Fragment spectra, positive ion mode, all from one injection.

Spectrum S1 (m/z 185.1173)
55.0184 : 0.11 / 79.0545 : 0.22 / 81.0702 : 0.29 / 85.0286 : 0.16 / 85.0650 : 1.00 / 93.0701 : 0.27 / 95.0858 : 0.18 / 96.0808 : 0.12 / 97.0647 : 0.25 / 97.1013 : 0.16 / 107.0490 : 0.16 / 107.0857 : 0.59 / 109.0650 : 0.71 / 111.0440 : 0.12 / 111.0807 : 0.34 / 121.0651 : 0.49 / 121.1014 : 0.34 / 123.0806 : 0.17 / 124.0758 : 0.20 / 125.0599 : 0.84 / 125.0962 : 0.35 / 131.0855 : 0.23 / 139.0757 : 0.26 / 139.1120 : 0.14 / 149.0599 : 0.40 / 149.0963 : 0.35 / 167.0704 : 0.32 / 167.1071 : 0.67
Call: Ion C10H17O3+, likely [M+H]+ of C10H16O3; structure open. RT = 61 s.
Peaks:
m/z 55.0184 C3H3O+
m/z 79.0545 C6H7+
m/z 81.0702 C6H9+
m/z 85.0286 C4H5O2+
m/z 85.0650 C5H9O+
m/z 93.0701 C7H9+ loss of C3H8O3
m/z 95.0858 C7H11+ loss of C3H6O3
m/z 97.0647 C6H9O+ loss of C4H8O2
m/z 97.1013 C7H13+ loss of C3H4O3
m/z 107.0490 C7H7O+ loss of C3H10O2
m/z 107.0857 C8H11+ loss of C2H6O3
m/z 109.0650 C7H9O+ loss of C3H8O2
m/z 111.0440 C6H7O2+ loss of C4H10O
m/z 111.0807 C7H11O+ loss of C3H6O2
m/z 121.0651 C8H9O+ loss of C2H8O2
m/z 121.1014 C9H13+ loss of CH2O2 + H2O
m/z 123.0806 C8H11O+ loss of C2H6O2
m/z 125.0599 C7H9O2+ loss of C3H8O
m/z 125.0962 C8H13O+ loss of C2H4O2
m/z 131.0855 C10H11+ loss of 3 H2O
m/z 139.0757 C8H11O2+ loss of C2H6O
m/z 139.1120 C9H15O+ loss of CH2O2
m/z 149.0963 C10H13O+ loss of 2 H2O
m/z 167.1071 C10H15O2+ loss of H2O

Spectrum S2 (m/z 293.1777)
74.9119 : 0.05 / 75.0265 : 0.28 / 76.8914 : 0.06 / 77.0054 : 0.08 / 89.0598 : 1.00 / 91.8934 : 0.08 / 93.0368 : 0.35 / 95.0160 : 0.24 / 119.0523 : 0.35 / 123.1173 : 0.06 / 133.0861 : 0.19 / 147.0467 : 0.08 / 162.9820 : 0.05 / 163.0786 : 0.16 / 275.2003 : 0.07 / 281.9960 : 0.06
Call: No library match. Candidate ion formulas, none certain: C14H29O4S+ (72% of fragment height). Low-mass fragments fit 133.0861 C6H13O3+, 123.1173 C9H15+, 89.0598 C4H9O2+. Often a marker: 133.0861 (polyethylene glycol unit), 89.0598 (polyethylene glycol unit); isomers are possible. RT = 369 s

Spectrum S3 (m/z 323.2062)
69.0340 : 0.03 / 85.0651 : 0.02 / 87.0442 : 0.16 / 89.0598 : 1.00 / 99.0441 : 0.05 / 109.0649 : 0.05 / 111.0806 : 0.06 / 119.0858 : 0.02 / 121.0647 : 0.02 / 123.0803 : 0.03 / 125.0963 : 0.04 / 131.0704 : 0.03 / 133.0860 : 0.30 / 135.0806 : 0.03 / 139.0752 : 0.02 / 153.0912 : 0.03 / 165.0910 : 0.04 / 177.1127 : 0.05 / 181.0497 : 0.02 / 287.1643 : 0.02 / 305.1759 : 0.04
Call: Tentative composition C15H31O7+. This ion alone may not settle the call. RT = 185 s.
Peaks:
m/z 87.0442 C4H7O2+
m/z 89.0598 C4H9O2+
m/z 99.0441 C5H7O2+
m/z 109.0649 C7H9O+
m/z 111.0806 C7H11O+
m/z 133.0860 C6H13O3+
m/z 177.1127 C8H17O4+

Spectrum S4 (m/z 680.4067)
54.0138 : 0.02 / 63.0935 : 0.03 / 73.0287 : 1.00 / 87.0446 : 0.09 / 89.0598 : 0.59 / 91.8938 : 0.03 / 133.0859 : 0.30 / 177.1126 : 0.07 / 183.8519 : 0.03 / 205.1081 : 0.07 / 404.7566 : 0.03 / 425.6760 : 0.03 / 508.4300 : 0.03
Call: Ion C29H62NO16+, likely [M+NH4]+ of C29H58O16; structure open. RT = 182 s.
Ranked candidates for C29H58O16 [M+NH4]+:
O=COCCOCCOCCOCCOCCOCCOCCOCCOCCOCCOCCOCCOCCOCCO (in silico) 18%
O=C(O)CCOCCOCCOCCOCCOCCOCCOCCOCCOCCOCCOCCOCCOCCO 7%
COC(=O)COCCOCCOCCOCCOCCOCCOCCOCCOCCOCCOCCOCCOCCO 4%
not listed 71%
Peaks:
m/z 73.0287 C3H5O2+
m/z 87.0446 C4H7O2+
m/z 89.0598 C4H9O2+
m/z 133.0859 C6H13O3+
m/z 177.1126 C8H17O4+
m/z 205.1081 C9H17O5+

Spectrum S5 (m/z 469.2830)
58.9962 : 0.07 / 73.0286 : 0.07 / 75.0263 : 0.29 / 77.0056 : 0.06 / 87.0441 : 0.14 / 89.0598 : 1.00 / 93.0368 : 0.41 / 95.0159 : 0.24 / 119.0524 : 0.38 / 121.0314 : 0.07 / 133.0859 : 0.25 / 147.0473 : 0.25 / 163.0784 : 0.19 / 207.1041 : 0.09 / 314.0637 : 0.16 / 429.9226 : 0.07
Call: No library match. Candidate ion formulas, none certain: C22H45O8S+ (73% of fragment height). Low-mass fragments fit 133.0859 C6H13O3+, 89.0598 C4H9O2+, 87.0441 C4H7O2+, 73.0286 C3H5O2+. Often a marker: 133.0859 (polyethylene glycol unit), 89.0598 (polyethylene glycol unit); isomers are possible. RT = 362 s

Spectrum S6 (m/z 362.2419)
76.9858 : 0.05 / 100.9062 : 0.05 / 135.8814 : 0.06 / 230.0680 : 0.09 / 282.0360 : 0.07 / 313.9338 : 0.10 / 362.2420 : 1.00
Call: Ion formula C18H33N3NaO3+; adduct and structure open. This ion alone may not settle the call. RT = 141 s

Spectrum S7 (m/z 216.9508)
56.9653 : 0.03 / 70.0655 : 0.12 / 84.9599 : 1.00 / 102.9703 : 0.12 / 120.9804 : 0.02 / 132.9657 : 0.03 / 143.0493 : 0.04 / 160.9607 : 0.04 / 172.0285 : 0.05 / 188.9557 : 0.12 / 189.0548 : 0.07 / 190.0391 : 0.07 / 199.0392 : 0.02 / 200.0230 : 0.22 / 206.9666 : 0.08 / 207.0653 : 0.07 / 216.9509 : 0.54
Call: Reads as inorganic or metal-containing ion. This scan alone may not settle the call. RT = 13 s

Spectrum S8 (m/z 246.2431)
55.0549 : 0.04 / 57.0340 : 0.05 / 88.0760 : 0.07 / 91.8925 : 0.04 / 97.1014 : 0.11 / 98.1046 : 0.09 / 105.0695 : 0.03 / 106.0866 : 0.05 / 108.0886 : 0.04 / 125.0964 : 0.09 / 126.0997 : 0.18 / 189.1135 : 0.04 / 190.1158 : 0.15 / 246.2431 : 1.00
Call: Ion formula C14H32NO2+; adduct and structure open. RT = 226 s

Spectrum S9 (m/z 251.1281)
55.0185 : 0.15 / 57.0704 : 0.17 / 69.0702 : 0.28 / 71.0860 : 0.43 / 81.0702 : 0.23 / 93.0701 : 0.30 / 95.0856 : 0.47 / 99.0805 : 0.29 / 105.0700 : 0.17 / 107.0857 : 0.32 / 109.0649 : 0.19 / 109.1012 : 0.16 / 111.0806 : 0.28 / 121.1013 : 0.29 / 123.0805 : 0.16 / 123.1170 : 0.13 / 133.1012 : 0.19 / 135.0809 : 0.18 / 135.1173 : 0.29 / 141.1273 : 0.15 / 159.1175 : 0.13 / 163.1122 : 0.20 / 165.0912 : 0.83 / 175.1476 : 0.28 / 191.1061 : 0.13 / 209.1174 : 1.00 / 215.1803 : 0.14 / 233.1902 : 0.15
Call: Ion C14H19O4+, likely [M+H]+ of C14H18O4; structure open. RT = 276 s.
Peaks:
m/z 55.0185 C3H3O+
m/z 57.0704 C4H9+
m/z 69.0702 C5H9+
m/z 71.0860 C5H11+
m/z 81.0702 C6H9+
m/z 93.0701 C7H9+
m/z 95.0856 C7H11+
m/z 99.0805 C6H11O+
m/z 105.0700 C8H9+
m/z 107.0857 C8H11+
m/z 109.0649 C7H9O+
m/z 109.1012 C8H13+
m/z 111.0806 C7H11O+
m/z 121.1013 C9H13+
m/z 123.0805 C8H11O+
m/z 123.1170 C9H15+
m/z 133.1012 C10H13+
m/z 135.0809 C9H11O+
m/z 135.1173 C10H15+
m/z 159.1175 C12H15+ loss of C2H4O4
m/z 163.1122 C11H15O+ loss of C3H4O3
m/z 165.0912 C10H13O2+ loss of C4H6O2
m/z 191.1061 C12H15O2+ loss of C2H4O2
m/z 209.1174 C12H17O3+ loss of C2H2O

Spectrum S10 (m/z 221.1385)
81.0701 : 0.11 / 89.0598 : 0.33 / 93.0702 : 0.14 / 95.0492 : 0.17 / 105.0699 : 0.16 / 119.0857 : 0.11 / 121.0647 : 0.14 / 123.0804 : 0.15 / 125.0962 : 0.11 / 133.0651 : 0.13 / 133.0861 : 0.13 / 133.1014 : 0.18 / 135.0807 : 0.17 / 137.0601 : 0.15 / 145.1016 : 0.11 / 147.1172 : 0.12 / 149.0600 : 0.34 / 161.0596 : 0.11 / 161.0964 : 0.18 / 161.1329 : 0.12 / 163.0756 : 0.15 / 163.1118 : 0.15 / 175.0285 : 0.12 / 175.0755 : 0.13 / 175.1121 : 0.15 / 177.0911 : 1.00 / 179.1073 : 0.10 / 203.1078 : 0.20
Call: Ion C10H21O5+, likely [M+H]+ of C10H20O5; structure open. RT = 179 s

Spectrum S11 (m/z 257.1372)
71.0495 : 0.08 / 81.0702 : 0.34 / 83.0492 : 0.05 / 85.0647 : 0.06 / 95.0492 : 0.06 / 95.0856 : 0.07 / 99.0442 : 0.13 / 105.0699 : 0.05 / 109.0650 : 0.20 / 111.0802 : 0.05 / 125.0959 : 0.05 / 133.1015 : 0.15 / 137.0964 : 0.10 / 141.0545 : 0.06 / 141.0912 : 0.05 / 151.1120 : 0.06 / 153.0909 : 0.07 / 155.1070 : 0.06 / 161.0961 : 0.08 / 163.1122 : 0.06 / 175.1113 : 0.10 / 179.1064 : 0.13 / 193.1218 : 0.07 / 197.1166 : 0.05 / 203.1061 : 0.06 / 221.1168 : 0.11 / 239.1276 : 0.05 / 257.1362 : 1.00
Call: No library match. Formula: undetermined. Precursor loses 2 H2O to 221.1168, 3 H2O to 203.1061, C2H4O2 to 197.1166, CH2O2 + H2O to 193.1218. Low-mass fragments fit 163.1122 C11H15O+, 155.1070 C9H15O2+, 151.1120 C10H15O+, 141.0912 C8H13O2+, 141.0545 C7H9O3+, 137.0964 C9H13O+, 133.1015 C10H13+, 125.0959 C8H13O+, 111.0802 C7H11O+, 109.0650 C7H9O+, 105.0699 C8H9+, 99.0442 C5H7O2+, 95.0856 C7H11+, 95.0492 C6H7O+, 85.0647 C5H9O+, 83.0492 C5H7O+, 81.0702 C6H9+, 71.0495 C4H7O+. RT = 169 s

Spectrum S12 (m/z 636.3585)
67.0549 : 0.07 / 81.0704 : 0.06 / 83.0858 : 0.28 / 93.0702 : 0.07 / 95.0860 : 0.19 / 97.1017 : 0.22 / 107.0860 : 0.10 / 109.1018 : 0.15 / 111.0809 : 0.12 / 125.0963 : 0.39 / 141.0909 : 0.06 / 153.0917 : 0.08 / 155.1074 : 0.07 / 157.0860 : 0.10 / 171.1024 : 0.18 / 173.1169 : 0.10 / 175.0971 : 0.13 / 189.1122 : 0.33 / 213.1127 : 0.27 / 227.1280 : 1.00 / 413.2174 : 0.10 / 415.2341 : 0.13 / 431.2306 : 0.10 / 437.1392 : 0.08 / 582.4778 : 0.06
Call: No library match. Candidate ion formulas, none certain: C30H54NO13+ (77% of fragment height). Low-mass fragments fit 173.1169 C9H17O3+, 157.0860 C8H13O3+, 141.0909 C8H13O2+, 125.0963 C8H13O+, 111.0809 C7H11O+, 107.0860 C8H11+, 97.1017 C7H13+, 95.0860 C7H11+, 93.0702 C7H9+, 83.0858 C6H11+. RT = 263 s

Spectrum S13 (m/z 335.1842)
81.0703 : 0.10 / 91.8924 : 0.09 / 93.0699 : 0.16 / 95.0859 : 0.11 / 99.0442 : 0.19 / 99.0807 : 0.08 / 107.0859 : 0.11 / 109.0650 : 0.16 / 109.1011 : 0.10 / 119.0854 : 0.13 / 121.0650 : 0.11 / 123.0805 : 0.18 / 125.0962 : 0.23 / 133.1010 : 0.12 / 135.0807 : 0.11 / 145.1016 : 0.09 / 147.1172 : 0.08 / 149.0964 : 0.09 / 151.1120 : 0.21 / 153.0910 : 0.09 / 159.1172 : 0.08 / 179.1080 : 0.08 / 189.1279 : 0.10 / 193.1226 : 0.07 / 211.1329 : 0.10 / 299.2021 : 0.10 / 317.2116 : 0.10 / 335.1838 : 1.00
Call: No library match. Formula: undetermined. Low-mass fragments fit 159.1172 C12H15+, 151.1120 C10H15O+, 149.0964 C10H13O+, 147.1172 C11H15+, 145.1016 C11H13+, 135.0807 C9H11O+, 133.1010 C10H13+, 125.0962 C8H13O+, 123.0805 C8H11O+, 121.0650 C8H9O+, 119.0854 C9H11+, 109.1011 C8H13+, 109.0650 C7H9O+, 107.0859 C8H11+, 99.0807 C6H11O+, 99.0442 C5H7O2+, 95.0859 C7H11+, 93.0699 C7H9+, 81.0703 C6H9+. RT = 243 s

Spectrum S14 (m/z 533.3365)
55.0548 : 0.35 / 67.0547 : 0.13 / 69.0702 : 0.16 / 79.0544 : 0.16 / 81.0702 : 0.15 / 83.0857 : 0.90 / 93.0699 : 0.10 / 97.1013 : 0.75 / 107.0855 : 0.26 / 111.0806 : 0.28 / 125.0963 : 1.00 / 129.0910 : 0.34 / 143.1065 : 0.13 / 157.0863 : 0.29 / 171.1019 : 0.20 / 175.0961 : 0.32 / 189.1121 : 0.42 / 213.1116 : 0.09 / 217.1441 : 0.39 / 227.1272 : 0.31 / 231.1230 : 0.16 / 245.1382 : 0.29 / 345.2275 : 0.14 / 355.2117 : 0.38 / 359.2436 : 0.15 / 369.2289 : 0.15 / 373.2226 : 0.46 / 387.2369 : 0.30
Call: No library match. Formula: undetermined. Low-mass fragments fit 171.1019 C9H15O3+, 157.0863 C8H13O3+, 143.1065 C8H15O2+, 129.0910 C7H13O2+, 125.0963 C8H13O+, 111.0806 C7H11O+, 107.0855 C8H11+, 97.1013 C7H13+, 93.0699 C7H9+, 83.0857 C6H11+, 81.0702 C6H9+, 79.0544 C6H7+, 69.0702 C5H9+, 67.0547 C5H7+. RT = 265 s

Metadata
Species: Homo sapiens
Instrument: Q Exactive
Material: skin swab
Data set: Pharm vs Control Skin study
MassIVE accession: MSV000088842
